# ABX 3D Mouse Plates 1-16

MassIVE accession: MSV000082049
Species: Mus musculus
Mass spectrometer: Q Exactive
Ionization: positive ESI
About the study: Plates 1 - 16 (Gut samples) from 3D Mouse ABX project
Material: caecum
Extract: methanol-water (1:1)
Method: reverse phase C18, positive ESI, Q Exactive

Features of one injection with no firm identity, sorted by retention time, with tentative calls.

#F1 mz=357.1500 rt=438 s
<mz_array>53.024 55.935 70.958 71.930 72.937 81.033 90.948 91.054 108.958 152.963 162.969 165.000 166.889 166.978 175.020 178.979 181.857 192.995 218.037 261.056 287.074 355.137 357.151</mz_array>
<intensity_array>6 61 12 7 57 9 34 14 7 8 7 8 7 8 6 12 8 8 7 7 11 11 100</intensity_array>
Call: By mass alone: 91.054 C7H7+, 81.033 C5H5O+.

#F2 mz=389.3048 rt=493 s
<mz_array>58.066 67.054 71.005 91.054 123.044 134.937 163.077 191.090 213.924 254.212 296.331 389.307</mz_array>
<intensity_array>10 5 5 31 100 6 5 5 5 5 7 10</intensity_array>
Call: Tentative composition C25H41O3+. A better scan would help confirm this. Estimated probability 0.70.
Assigned peaks: m/z 389.307 C25H41O3+ precursor | m/z 123.044 C7H7O2+ | m/z 91.054 C7H7+ | m/z 67.054 C5H7+

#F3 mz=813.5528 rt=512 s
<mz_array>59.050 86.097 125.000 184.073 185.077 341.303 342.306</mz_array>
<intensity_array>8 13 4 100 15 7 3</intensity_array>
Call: By mass alone: 86.097 C5H12N+, 59.050 C3H7O+.

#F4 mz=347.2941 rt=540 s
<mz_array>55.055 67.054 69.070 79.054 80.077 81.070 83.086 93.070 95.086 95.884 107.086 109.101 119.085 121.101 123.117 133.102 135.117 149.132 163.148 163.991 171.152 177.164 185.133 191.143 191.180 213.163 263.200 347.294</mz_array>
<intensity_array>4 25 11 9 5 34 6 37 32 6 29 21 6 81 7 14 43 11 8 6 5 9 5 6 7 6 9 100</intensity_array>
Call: A weak lead: FA 22:4 methyl ester, C23H38O2, [M+H]+. Estimated probability 0.54.
Assigned peaks: m/z 347.294 C23H39O2+ precursor | m/z 263.200 C17H27O2+ | m/z 191.180 C14H23+ | m/z 191.143 C13H19O+ | m/z 185.133 C14H17+ | m/z 177.164 C13H21+ | m/z 163.148 C12H19+ | m/z 149.132 C11H17+ | m/z 135.117 C10H15+ | m/z 133.102 C10H13+ | m/z 123.117 C9H15+ | m/z 121.101 C9H13+ | m/z 119.085 C9H11+ | m/z 109.101 C8H13+ | m/z 107.086 C8H11+ | m/z 95.086 C7H11+ | m/z 93.070 C7H9+ | m/z 83.086 C6H11+ | m/z 81.070 C6H9+ | m/z 79.054 C6H7+ | m/z 69.070 C5H9+ | m/z 67.054 C5H7+ | m/z 55.055 C4H7+
